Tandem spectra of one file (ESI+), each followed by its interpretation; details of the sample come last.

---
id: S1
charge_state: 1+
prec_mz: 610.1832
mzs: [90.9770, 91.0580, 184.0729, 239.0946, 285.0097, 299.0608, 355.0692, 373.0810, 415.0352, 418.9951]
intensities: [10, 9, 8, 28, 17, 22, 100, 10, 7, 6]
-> Reads as siloxane background ion. Elutes at 150 s. Collision energy 25.

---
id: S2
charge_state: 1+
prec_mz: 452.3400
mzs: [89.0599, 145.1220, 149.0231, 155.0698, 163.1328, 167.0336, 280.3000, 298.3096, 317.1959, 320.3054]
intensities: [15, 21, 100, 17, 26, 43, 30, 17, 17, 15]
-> Small ions: 163.1328 C8H19O3+, 149.0231 C8H5O3+, 145.1220 C8H17O2+, 89.0599 C4H9O2+. Tentative formulas, best first: C23H50NO5S+ (score 0.41, explains 51%). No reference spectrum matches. Elutes at 148 s. Collision energy 25.

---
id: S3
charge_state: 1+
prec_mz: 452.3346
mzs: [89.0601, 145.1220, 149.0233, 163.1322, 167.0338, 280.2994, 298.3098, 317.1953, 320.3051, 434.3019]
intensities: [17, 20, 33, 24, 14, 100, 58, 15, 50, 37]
ion: [null, "C8H17O2+", "C8H5O3+", "C8H19O3+", "C8H7O4+", "C19H38N+", "C19H40NO+", null, null, "C26H42O5+•"]
-> The ion is C26H46NO5+. Likely class: Benzene and substituted derivatives. A better scan would help confirm this. Elutes at 155 s. Collision energy 25.

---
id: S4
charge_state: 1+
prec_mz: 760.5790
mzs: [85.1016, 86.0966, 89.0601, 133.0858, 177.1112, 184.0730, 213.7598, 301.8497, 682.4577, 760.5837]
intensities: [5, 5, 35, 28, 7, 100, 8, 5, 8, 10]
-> Small ions: 133.0858 C6H13O3+, 89.0601 C4H9O2+, 86.0966 C5H12N+, 85.1016 C6H13+. No confident formula. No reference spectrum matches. Elutes at 150 s. Collision energy 25.

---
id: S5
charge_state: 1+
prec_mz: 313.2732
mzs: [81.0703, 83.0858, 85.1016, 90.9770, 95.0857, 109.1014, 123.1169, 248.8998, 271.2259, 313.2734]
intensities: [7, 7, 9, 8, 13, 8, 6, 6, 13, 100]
ion: ["C6H9+", "C6H11+", "C6H13+", null, "C7H11+", "C8H13+", "C9H15+", null, null, "C19H37O3+ (precursor)"]
-> Probably MG 16:0, C19H38O4, as [M+H-H2O]+. Elutes at 149 s. Collision energy 25.

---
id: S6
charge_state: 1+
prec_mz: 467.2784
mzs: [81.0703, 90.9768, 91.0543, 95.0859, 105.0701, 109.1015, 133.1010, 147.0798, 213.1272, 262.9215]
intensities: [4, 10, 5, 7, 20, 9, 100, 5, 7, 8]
ion: ["C6H9+", null, "C7H7+", "C7H11+", "C8H9+", "C8H13+", "C10H13+", "C10H11O+", "C15H17O+", null]
-> Best ion formula, uncertain: C29H39O5+. This ion alone may not settle the call. Elutes at 149 s. Collision energy 25.

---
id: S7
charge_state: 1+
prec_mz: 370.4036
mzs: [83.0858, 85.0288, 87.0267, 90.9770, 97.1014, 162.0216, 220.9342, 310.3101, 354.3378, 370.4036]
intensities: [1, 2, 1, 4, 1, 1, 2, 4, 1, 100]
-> Small ions: 97.1014 C7H13+, 85.0288 C4H5O2+, 83.0858 C6H11+. No confident formula. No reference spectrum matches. Elutes at 156 s. Collision energy 25.

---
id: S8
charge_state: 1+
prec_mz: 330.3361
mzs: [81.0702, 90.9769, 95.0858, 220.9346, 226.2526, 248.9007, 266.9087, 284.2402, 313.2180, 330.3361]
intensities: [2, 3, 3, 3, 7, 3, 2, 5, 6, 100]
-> Best ion formula, uncertain: C20H44NO2+. Elutes at 151 s. Collision energy 25.

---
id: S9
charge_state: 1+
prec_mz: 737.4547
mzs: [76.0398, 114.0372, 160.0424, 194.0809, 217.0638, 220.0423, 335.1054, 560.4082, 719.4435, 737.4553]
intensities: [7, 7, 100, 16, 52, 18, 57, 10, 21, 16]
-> Small ions: 76.0398 C2H6NO2+. No confident formula. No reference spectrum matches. Elutes at 152 s. Collision energy 25.

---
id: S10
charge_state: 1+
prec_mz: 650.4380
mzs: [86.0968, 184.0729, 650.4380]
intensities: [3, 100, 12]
ion: [null, "C5H15NO4P+", "C33H65NO9P+ (precursor)"]
-> A weak lead: PC 25:1;O, C33H64NO9P, [M+H]+. Elutes at 149 s. Collision energy 25.

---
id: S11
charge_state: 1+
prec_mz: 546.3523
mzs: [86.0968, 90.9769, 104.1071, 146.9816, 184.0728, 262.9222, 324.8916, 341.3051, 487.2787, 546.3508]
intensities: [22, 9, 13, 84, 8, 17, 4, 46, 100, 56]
ion: ["C5H12N+", null, "C5H14NO+", "C2H5NaO4P+", null, null, null, "C21H41O3+", "C23H45NaO7P+ (loss of C3H9N)", "C26H54NNaO7P+ (precursor)"]
-> Probably LPC 18:0, C26H54NO7P, as [M+Na]+. Elutes at 150 s. Collision energy 25.

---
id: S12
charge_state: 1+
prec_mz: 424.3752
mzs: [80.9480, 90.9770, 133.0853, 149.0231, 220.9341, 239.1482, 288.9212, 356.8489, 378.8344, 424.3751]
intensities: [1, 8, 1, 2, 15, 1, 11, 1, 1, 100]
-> The ion is C24H51NNaO3+. This ion alone may not settle the call. Elutes at 154 s. Collision energy 25.

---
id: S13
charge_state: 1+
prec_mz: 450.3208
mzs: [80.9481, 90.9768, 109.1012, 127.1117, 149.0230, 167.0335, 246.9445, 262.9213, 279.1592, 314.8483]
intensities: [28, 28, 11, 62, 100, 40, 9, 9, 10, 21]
ion: [null, null, "C8H13+", "C8H15O+", "C8H5O3+", "C8H7O4+", null, null, "C16H23O4+", null]
-> Ion C26H44NO5+, likely [M+NH4]+ of C26H40O5; structure open. A better scan would help confirm this. Elutes at 146 s. Collision energy 25.

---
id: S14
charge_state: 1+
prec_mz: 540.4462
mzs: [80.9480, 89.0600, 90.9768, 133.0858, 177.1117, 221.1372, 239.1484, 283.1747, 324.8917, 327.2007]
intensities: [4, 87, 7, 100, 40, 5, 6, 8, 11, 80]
ion: [null, null, null, null, null, null, "C10H23O6+", "C12H27O7+", null, "C14H31O8+"]
-> Tentatively CCCCCCCCCCCCCCOCCOCCOCCOCCOCCOCCOCCO or a related isomer (C28H58O8, [M+NH4]+). Likely class: Organooxygen compounds. Elutes at 149 s. Collision energy 25.
Chance of each structure for C28H58O8 [M+NH4]+: CCCCCCCCCCCCCCOCCOCCOCCOCCOCCOCCOCCO, p=0.59 | other, p=0.41

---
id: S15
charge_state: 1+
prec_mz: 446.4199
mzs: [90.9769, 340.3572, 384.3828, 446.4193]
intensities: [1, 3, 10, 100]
ion: [null, "C22H46NO+", "C24H50NO2+ (loss of C2H6O2)", "C26H56NO4+ (precursor)"]
-> Ion C26H56NO4+, likely [M+H]+ of C26H55NO4; structure open. Elutes at 150 s. Collision energy 25.
Chance of each structure for C26H55NO4 [M+H]+: CCCCCCCCCCCCCCCCCCN(CCOCCO)CCOCCO, p=0.43 | other, p=0.57

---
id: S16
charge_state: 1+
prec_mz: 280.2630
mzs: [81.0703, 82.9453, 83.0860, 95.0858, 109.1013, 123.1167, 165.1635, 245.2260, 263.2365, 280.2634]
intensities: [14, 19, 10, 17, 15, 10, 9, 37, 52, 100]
ion: ["C6H9+", null, "C6H11+", "C7H11+", "C8H13+", "C9H15+", "C12H21+", "C18H29+ (loss of H2O + NH3)", "C18H31O+ (loss of NH3)", "C18H34NO+ (precursor)"]
-> Probably FA 18:2 amide, C18H33NO, as [M+H]+. Elutes at 150 s. Collision energy 25.

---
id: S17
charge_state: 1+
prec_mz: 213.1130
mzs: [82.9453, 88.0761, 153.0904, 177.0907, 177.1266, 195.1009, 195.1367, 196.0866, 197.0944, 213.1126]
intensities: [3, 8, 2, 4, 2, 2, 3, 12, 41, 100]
ion: [null, null, null, null, null, null, null, "C12H10N3+ (loss of NH3)", "C12H11N3+•", "C12H13N4+ (precursor)"]
-> Ion C12H13N4+, likely [M+H]+ of C12H12N4; structure open. Elutes at 148 s. Collision energy 25.
Chance of each structure for C12H12N4 [M+H]+: carbazole-3,6,9-triamine, Nc1ccc2c(c1)c1cc(N)ccc1n2N, p=0.13 | carbazole-2,7,9-triamine, Nc1ccc2c3ccc(N)cc3n(N)c2c1, p=0.10 | 5,10-dihydrophenazine-2,8-diamine, Nc1ccc2c(c1)Nc1cc(N)ccc1N2, p=0.05 | biphenylene-2,3,6,7-tetramine, Nc1cc2c(cc1N)-c1cc(N)c(N)cc1-2, p=0.05 | other, p=0.67

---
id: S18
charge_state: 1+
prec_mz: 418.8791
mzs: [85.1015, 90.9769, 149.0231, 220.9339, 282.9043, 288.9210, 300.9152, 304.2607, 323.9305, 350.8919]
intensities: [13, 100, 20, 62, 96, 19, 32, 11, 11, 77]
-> Reads as inorganic or metal-containing ion. Elutes at 148 s. Collision energy 25.

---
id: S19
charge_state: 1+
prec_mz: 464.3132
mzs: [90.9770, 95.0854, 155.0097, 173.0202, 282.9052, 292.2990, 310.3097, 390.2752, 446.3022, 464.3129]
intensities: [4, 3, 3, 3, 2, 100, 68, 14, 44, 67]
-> Ion C23H47NO6P+, likely [M+H]+ of C23H46NO6P; structure open. Elutes at 146 s. Collision energy 25.

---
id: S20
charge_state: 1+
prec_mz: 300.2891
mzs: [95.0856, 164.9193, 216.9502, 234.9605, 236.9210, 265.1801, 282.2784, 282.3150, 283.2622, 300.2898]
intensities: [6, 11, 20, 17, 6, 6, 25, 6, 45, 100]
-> The ion is C18H38NO2+. Elutes at 156 s. Collision energy 25.

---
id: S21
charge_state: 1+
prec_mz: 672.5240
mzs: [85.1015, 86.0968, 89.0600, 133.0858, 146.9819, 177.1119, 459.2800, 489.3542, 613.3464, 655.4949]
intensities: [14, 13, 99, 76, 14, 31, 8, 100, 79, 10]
ion: ["C6H13+", null, "C4H9O2+", "C6H13O3+", null, "C8H17O4+", "C20H43O11+", null, null, null]
-> Ion C34H74NO11+, likely [M+NH4]+ of C34H70O11; structure open. Likely class: Organooxygen compounds. Elutes at 153 s. Collision energy 25.
Chance of each structure for C34H70O11 [M+NH4]+: CCCCCCCCCCCCCCOCCOCCOCCOCCOCCOCCOCCOCCOCCOCCO, p=0.44 | other, p=0.56

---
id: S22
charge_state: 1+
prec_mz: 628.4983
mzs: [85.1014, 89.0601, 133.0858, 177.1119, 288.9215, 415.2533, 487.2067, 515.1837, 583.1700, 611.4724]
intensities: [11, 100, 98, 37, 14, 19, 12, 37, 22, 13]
ion: ["C6H13+", "C4H9O2+", "C6H13O3+", "C8H17O4+", null, "C18H39O10+", null, null, null, "C32H67O10+ (loss of NH3)"]
-> Tentatively CCCCCCCCCCCCCCOCCOCCOCCOCCOCCOCCOCCOCCOCCO or a related isomer (C32H66O10, [M+NH4]+). Likely class: Organooxygen compounds. Elutes at 155 s. Collision energy 25.
Chance of each structure for C32H66O10 [M+NH4]+: CCCCCCCCCCCCCCOCCOCCOCCOCCOCCOCCOCCOCCOCCO, p=0.40 | other, p=0.60

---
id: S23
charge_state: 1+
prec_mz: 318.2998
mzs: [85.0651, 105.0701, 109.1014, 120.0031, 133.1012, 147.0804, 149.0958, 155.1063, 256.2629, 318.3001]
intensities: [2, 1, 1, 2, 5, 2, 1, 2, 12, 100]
ion: ["C5H9O+", "C8H9+", "C8H13+", null, "C10H13+", null, null, "C9H15O2+", "C16H34NO+ (loss of C2H6O2)", "C18H40NO3+ (precursor)"]
-> Ion C18H40NO3+, likely [M+H]+ of C18H39NO3; structure open. Elutes at 149 s. Collision energy 25.

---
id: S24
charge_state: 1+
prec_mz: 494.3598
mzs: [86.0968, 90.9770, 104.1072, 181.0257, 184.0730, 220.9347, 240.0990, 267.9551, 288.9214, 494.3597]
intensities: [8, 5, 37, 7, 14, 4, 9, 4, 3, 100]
ion: ["C5H12N+", null, "C5H14NO+", "C5H10O5P+", "C5H15NO4P+", null, "C8H19NO5P+", null, null, "C25H53NO6P+ (precursor)"]
-> Ion C25H53NO6P+, likely [M+H]+ of C25H52NO6P; structure open. Likely class: Glycerophospholipids. Elutes at 154 s. Collision energy 25.

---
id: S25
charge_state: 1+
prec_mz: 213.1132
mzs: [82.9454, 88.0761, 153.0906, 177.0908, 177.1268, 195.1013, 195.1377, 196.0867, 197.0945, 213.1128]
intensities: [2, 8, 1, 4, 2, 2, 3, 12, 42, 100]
ion: [null, null, null, null, null, null, null, "C12H10N3+ (loss of NH3)", "C12H11N3+•", "C12H13N4+ (precursor)"]
-> Ion C12H13N4+, likely [M+H]+ of C12H12N4; structure open. Elutes at 155 s. Collision energy 25.
Chance of each structure for C12H12N4 [M+H]+: carbazole-3,6,9-triamine, Nc1ccc2c(c1)c1cc(N)ccc1n2N, p=0.13 | carbazole-2,7,9-triamine, Nc1ccc2c3ccc(N)cc3n(N)c2c1, p=0.10 | 5,10-dihydrophenazine-2,8-diamine, Nc1ccc2c(c1)Nc1cc(N)ccc1N2, p=0.05 | biphenylene-2,3,6,7-tetramine, Nc1cc2c(cc1N)-c1cc(N)c(N)cc1-2, p=0.05 | other, p=0.67

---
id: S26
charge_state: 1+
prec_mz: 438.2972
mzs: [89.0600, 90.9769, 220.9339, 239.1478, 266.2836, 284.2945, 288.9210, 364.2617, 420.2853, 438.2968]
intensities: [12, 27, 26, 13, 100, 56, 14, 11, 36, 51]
ion: [null, null, null, null, "C18H36N+", "C18H38NO+", null, "C18H39NO4P+ (loss of C3H6O2)", null, "C21H45NO6P+ (precursor)"]
-> Probably LPE O-16:1, C21H44NO6P, as [M+H]+. Elutes at 147 s. Collision energy 25.

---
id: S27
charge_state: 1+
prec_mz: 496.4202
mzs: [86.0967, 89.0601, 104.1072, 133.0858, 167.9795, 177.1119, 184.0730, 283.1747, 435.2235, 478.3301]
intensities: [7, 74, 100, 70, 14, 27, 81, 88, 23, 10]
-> Small ions: 133.0858 C6H13O3+, 104.1072 C5H14NO+, 89.0601 C4H9O2+, 86.0967 C5H12N+. No confident formula. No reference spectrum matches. Elutes at 155 s. Collision energy 25.

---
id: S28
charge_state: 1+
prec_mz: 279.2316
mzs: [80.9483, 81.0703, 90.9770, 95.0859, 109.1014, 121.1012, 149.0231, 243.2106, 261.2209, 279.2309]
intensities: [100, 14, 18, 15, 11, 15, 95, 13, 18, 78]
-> The ion is C18H31O2+. The spectrum may be mixed. Elutes at 152 s. Collision energy 25.

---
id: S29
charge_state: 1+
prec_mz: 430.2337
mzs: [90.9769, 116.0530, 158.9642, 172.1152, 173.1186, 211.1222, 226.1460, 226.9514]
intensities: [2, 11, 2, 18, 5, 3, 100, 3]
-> Tentative formulas, best first: C24H36N3S2+ (score 0.18, explains 57%). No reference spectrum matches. Elutes at 150 s. Collision energy 25.

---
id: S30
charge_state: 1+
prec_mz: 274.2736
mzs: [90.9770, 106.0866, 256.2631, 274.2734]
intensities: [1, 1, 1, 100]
ion: [null, "C4H12NO2+", "C16H34NO+ (loss of H2O)", "C16H36NO2+ (precursor)"]
-> The ion is C16H36NO2+. Elutes at 153 s. Collision energy 25.
Chance of each structure: Palmitic acid, CCCCCCCCCCCCCCCC(=O)O as [M+NH4]+, p=0.30 | Lauryldiethanolamine, CCCCCCCCCCCCN(CCO)CCO as [M+H]+, p=0.04 | other, p=0.66

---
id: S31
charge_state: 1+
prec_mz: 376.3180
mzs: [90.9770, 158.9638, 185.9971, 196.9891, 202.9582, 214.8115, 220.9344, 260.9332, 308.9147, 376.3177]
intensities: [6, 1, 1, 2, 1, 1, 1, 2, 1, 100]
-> The ion is C22H43NNaO2+. This ion alone may not settle the call. Elutes at 154 s. Collision energy 25.

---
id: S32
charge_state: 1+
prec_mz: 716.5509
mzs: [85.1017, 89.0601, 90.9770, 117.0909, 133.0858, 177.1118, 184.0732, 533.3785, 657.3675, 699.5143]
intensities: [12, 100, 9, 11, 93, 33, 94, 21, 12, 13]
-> Small ions: 133.0858 C6H13O3+, 117.0909 C6H13O2+, 89.0601 C4H9O2+, 85.1017 C6H13+. No confident formula. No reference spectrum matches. Elutes at 152 s. Collision energy 25.

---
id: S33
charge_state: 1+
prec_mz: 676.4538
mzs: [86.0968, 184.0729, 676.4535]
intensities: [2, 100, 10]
ion: [null, "C5H15NO4P+", "C35H67NO9P+ (precursor)"]
-> Best ion formula, uncertain: C35H67NO9P+. Elutes at 154 s. Collision energy 25.

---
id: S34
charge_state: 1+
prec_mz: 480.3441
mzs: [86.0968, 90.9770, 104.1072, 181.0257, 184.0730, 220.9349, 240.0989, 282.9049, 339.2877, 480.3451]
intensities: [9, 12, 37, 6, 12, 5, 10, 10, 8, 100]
ion: ["C5H12N+", null, "C5H14NO+", "C5H10O5P+", "C5H15NO4P+", null, "C8H19NO5P+", null, null, "C24H51NO6P+ (precursor)"]
-> Probably LPC O-16:1, C24H50NO6P, as [M+H]+. Elutes at 148 s. Collision energy 25.

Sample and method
Source: Homo sapiens
Instrument: ABI Sciex 6600 TripleTOF
Study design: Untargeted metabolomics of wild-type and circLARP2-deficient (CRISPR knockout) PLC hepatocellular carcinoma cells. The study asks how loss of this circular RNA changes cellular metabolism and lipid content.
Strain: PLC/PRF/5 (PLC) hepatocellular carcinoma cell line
Material: Cultured cells
Genotype: wild type
Sample: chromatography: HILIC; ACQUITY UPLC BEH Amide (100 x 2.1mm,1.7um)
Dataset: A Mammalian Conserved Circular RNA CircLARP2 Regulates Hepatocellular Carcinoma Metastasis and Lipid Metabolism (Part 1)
